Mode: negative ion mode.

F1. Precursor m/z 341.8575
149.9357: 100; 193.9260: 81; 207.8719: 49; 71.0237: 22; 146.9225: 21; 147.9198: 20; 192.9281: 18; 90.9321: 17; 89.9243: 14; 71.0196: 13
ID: Reads as inorganic or metal-containing ion. Observed at 6.3 min. Energy setting: 21.5.

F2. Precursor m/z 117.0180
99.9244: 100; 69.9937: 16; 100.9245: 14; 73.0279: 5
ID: Reads as inorganic or metal-containing ion. The spectrum may be mixed. Observed at 6.3 min. Energy setting: 21.5.

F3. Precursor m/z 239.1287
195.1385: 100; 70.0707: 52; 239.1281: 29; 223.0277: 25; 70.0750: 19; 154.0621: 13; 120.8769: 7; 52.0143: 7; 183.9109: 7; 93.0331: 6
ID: Best ion formula, uncertain: C13H19O4-. A better scan would help confirm this. Observed at 6.3 min. Energy setting: 21.5.

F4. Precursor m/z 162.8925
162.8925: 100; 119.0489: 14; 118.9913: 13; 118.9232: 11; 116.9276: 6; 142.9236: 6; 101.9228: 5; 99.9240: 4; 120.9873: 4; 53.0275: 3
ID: Reads as inorganic or metal-containing ion. A better scan would help confirm this. The spectrum may be mixed. Observed at 6.3 min. Energy setting: 21.5.

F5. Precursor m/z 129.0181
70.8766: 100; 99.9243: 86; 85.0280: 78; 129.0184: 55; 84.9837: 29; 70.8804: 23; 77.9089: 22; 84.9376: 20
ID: Reads as inorganic or metal-containing ion. The spectrum may be mixed. Observed at 6.3 min. Energy setting: 21.5.

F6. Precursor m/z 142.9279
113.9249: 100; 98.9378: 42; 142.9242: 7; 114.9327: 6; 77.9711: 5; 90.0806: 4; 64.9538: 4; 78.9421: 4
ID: Reads as inorganic or metal-containing ion. A better scan would help confirm this. Observed at 6.3 min. Energy setting: 21.5.

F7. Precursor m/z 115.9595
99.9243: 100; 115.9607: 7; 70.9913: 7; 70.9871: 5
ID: Reads as inorganic or metal-containing ion. A better scan would help confirm this. The spectrum may be mixed. Observed at 6.3 min. Energy setting: 21.5.

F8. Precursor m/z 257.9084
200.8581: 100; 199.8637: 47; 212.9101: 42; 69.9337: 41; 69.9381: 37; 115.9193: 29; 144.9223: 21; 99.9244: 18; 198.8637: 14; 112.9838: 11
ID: Reads as inorganic or metal-containing ion. Observed at 6.3 min. Energy setting: 21.5.

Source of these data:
Organism or sample type: Solanum lycopersicum
Mass spectrometer: Thermo Q Exactive Plus Orbitrap
Preparation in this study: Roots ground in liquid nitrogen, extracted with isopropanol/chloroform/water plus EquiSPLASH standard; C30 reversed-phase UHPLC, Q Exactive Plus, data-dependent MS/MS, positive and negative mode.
Treatment: hypoxia (48 h waterlogging)
Material: roots
Method: C30 reversed phase, negative mode
Extract: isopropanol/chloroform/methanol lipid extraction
Strain: Moneymaker
Study: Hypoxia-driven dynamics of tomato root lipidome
